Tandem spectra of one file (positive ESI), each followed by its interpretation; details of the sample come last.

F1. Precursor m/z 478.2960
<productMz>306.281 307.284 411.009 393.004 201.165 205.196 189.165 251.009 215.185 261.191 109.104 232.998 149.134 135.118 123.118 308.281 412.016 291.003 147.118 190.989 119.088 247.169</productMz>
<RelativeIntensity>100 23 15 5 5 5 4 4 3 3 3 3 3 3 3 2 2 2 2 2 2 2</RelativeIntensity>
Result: [M+H]+ of C23H44NO7P; a weak lead is GP-NAE 18:2, CCCCCC=CCC=CCCCCCCCC(=O)NCCOP(=O)(O)OCC(O)CO or something close to it. (p = 0.50). Elutes at 381 s.
Possible structures for C23H44NO7P [M+H]+ (probability): GP-NAE 18:2, CCCCCC=CCC=CCCCCCCCC(=O)NCCOP(=O)(O)OCC(O)CO: 0.40; CCCCCC=CCC=CCCCCCCCC(=O)C(CN)OP(=O)(O)OCC(O)CO: 0.08; other: 0.52
Peaks: m/z 306.281 C20H36NO+ (loss of C3H9O6P); m/z 205.196 C15H25+; m/z 201.165 C15H21+; m/z 189.165 C14H21+

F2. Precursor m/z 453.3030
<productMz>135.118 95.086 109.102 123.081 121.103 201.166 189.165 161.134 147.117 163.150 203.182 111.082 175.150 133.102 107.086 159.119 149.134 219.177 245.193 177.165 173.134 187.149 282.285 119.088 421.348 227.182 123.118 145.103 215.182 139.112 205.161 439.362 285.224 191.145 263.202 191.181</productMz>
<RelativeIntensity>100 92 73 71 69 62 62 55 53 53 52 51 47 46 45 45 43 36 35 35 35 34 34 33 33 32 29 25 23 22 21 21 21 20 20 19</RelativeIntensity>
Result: Ion formula probably C29H41O4+. (p = 0.69). Elutes at 394 s.
Peaks: m/z 285.224 C20H29O+ (loss of C9H12O3); m/z 263.202 C17H27O2+ (loss of C12H14O2); m/z 245.193 C17H25O+; m/z 227.182 C17H23+; m/z 215.182 C16H23+; m/z 191.181 C14H23+; m/z 191.145 C13H19O+; m/z 189.165 C14H21+; m/z 187.149 C14H19+; m/z 177.165 C13H21+; m/z 175.150 C13H19+; m/z 173.134 C13H17+; m/z 163.150 C12H19+; m/z 161.134 C12H17+; m/z 149.134 C11H17+; m/z 147.117 C11H15+; m/z 145.103 C11H13+; m/z 139.112 C9H15O+; m/z 135.118 C10H15+; m/z 133.102 C10H13+; m/z 123.118 C9H15+; m/z 123.081 C8H11O+; m/z 111.082 C7H11O+; m/z 109.102 C8H13+; m/z 107.086 C8H11+; m/z 95.086 C7H11+

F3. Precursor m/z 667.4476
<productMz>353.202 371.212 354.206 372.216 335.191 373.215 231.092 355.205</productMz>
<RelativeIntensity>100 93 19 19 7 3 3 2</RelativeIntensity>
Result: Tentative formulas, best first: C36H64N2O7P+, score 0.29. Elutes at 351 s.

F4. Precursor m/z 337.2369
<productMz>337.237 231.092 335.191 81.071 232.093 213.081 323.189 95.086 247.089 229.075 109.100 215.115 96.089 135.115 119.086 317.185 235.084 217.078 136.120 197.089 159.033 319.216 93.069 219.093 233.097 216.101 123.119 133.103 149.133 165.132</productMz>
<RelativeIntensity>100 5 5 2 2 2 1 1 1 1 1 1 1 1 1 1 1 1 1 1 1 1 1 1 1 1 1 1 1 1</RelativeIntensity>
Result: Ion formula probably C18H34NaO4+. Elutes at 349 s.

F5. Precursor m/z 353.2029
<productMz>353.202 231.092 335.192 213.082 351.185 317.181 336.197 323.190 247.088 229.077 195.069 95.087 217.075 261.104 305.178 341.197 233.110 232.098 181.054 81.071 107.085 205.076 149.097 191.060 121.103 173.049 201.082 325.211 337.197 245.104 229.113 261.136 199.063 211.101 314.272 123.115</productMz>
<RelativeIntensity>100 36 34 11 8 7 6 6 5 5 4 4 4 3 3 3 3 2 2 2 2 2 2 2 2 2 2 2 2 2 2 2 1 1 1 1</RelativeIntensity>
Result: Mass differences fit H2O to 335.192, 2 H2O to 317.181. Small ions: 149.097 C10H13O+, 95.087 C7H11+. Elutes at 351 s.

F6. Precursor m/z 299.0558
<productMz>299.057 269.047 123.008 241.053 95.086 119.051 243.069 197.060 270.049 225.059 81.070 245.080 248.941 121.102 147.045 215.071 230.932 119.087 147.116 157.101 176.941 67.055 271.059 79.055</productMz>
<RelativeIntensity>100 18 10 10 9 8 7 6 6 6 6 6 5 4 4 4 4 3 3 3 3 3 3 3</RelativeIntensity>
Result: Ion formula C16H11O6+; adduct and structure open. This scan alone may not settle the call. Elutes at 320 s.

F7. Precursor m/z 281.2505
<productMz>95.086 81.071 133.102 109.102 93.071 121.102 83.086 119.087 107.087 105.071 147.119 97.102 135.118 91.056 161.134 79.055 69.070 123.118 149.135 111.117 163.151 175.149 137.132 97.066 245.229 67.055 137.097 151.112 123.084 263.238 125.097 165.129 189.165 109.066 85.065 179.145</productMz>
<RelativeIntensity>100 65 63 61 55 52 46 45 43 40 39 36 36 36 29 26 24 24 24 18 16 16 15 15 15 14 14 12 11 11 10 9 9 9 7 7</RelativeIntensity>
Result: A weak lead: FA 18:1;O, C18H34O3, [M+H-H2O]+. (p = 0.56). Elutes at 418 s.
Peaks: m/z 263.238 C18H31O+ (loss of H2O); m/z 245.229 C18H29+ (loss of 2 H2O); m/z 179.145 C12H19O+ (loss of C6H14O); m/z 165.129 C11H17O+ (loss of C7H16O); m/z 151.112 C10H15O+ (loss of C8H18O); m/z 137.097 C9H13O+ (loss of C9H20O); m/z 135.118 C10H15+ (loss of C8H18O2); m/z 133.102 C10H13+ (loss of C8H20O2); m/z 125.097 C8H13O+ (loss of C10H20O); m/z 123.118 C9H15+ (loss of C9H18O2); m/z 121.102 C9H13+ (loss of C9H20O2); m/z 119.087 C9H11+ (loss of C9H22O2); m/z 111.117 C8H15+ (loss of C10H18O2); m/z 109.102 C8H13+ (loss of C10H20O2); m/z 109.066 C7H9O+ (loss of C11H24O); m/z 107.087 C8H11+ (loss of C10H22O2); m/z 105.071 C8H9+ (loss of C10H24O2); m/z 97.102 C7H13+ (loss of C11H20O2); m/z 97.066 C6H9O+ (loss of C12H24O); m/z 95.086 C7H11+ (loss of C11H22O2); m/z 93.071 C7H9+ (loss of C11H24O2); m/z 91.056 C7H7+ (loss of C11H26O2); m/z 85.065 C5H9O+ (loss of C13H24O); m/z 83.086 C6H11+ (loss of C12H22O2); m/z 81.071 C6H9+; m/z 79.055 C6H7+; m/z 69.070 C5H9+; m/z 67.055 C5H7+

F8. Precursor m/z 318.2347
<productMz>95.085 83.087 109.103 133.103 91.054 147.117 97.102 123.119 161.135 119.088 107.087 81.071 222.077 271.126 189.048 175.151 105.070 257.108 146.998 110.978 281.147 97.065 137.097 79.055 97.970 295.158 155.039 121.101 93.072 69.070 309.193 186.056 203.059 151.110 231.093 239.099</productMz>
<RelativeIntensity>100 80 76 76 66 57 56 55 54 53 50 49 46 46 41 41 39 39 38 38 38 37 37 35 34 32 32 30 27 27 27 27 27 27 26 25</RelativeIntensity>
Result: Small ions: 97.102 C7H13+, 97.065 C6H9O+, 91.054 C7H7+, 79.055 C6H7+, 69.070 C5H9+. Often a marker: 91.054 (benzyl or tropylium); isomers are possible. Elutes at 421 s.

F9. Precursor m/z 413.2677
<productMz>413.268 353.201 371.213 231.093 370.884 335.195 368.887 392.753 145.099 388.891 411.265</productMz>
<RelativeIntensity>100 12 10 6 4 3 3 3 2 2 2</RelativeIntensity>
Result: Ion formula C24H38NaO4+; adduct and structure open. This scan alone may not settle the call. Elutes at 354 s.

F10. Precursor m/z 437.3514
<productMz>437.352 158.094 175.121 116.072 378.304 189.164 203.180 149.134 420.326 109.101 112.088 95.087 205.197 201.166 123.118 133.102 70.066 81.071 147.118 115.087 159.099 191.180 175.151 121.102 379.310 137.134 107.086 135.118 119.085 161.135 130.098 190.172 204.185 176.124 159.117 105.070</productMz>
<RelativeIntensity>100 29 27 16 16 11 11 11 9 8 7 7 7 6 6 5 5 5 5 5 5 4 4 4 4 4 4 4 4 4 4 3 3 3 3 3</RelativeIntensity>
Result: Likely the lipid FA 18:2 amide of arginine (C24H44N4O3, [M+H]+). (p = 0.77). Elutes at 380 s.
Peaks: m/z 437.352 C24H45N4O3+ precursor; m/z 420.326 C24H42N3O3+ (loss of NH3); m/z 205.197 C15H25+; m/z 203.180 C15H23+; m/z 201.166 C15H21+; m/z 191.180 C14H23+; m/z 190.172 C14H22+•; m/z 189.164 C14H21+; m/z 175.121 C6H15N4O2+; m/z 149.134 C11H17+; m/z 147.118 C11H15+; m/z 137.134 C10H17+; m/z 135.118 C10H15+; m/z 133.102 C10H13+; m/z 130.098 C5H12N3O+; m/z 123.118 C9H15+; m/z 121.102 C9H13+; m/z 116.072 C5H10NO2+; m/z 115.087 C5H11N2O+; m/z 112.088 C5H10N3+; m/z 109.101 C8H13+; m/z 107.086 C8H11+; m/z 105.070 C8H9+; m/z 95.087 C7H11+; m/z 81.071 C6H9+; m/z 70.066 C4H8N+

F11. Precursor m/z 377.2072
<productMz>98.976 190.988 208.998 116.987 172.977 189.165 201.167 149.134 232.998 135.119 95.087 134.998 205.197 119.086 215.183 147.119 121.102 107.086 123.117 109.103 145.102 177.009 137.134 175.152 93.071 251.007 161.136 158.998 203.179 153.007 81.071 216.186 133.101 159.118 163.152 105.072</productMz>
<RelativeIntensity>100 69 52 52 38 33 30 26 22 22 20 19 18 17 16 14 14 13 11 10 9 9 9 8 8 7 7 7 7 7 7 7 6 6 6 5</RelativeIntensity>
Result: Small ions: 159.118 C12H15+, 145.102 C11H13+, 137.134 C10H17+, 133.101 C10H13+, 123.117 C9H15+, 121.102 C9H13+, 119.086 C9H11+, 107.086 C8H11+, 93.071 C7H9+, 81.071 C6H9+. Elutes at 378 s.

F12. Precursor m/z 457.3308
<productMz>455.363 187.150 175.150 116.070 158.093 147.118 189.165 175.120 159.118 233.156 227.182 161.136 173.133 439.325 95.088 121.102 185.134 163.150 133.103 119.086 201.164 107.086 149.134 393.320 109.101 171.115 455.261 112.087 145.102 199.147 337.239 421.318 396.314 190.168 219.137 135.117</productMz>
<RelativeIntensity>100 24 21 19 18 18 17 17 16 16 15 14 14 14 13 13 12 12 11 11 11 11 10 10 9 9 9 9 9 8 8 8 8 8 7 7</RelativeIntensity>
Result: Ion formula probably C29H45O4+. Elutes at 326 s.

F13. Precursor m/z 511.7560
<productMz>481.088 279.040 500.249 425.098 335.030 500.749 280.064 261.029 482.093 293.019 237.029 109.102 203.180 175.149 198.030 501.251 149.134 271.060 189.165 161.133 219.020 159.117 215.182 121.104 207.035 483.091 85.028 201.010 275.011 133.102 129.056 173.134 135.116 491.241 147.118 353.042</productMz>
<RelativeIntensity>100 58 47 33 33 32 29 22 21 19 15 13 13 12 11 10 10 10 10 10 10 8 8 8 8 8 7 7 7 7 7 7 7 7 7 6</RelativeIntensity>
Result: Small ions: 173.134 C13H17+, 161.133 C12H17+, 149.134 C11H17+, 133.102 C10H13+, 129.056 C6H9O3+, 109.102 C8H13+, 85.028 C4H5O2+. Elutes at 330 s.

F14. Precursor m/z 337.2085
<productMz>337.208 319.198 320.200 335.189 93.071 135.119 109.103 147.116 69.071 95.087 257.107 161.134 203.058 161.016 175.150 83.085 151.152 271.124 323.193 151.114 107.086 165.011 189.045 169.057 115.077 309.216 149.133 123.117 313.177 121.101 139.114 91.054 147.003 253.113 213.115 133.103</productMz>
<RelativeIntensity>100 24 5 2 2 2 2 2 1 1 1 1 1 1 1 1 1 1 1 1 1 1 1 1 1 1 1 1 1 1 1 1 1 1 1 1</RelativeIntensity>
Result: Mass differences fit H2O to 319.198. Small ions: 95.087 C7H11+, 93.071 C7H9+, 69.071 C5H9+. Elutes at 422 s.

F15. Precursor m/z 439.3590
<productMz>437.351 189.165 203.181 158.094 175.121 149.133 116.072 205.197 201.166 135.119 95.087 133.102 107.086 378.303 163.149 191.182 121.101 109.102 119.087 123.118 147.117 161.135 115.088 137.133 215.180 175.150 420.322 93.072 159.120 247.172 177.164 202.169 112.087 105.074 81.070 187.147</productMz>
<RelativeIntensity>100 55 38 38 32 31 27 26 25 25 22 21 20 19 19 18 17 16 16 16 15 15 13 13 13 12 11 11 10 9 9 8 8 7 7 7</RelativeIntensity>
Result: Ion formula C30H47O2+; adduct and structure open. (p = 0.98). Elutes at 385 s.
Peaks: m/z 247.172 C16H23O2+ (loss of C14H24); m/z 215.180 C16H23+; m/z 205.197 C15H25+; m/z 203.181 C15H23+; m/z 201.166 C15H21+; m/z 189.165 C14H21+; m/z 175.150 C13H19+; m/z 163.149 C12H19+; m/z 149.133 C11H17+; m/z 147.117 C11H15+; m/z 137.133 C10H17+; m/z 133.102 C10H13+; m/z 123.118 C9H15+; m/z 121.101 C9H13+; m/z 119.087 C9H11+; m/z 109.102 C8H13+; m/z 107.086 C8H11+; m/z 81.070 C6H9+

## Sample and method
Source: Mus musculus
Acquired on: maXis
Study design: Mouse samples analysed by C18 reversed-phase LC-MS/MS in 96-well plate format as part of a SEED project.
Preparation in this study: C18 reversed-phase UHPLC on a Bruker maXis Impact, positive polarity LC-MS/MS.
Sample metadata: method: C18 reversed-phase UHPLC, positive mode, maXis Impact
Data set: SEED - select analysis files
Tags: SEED
Repository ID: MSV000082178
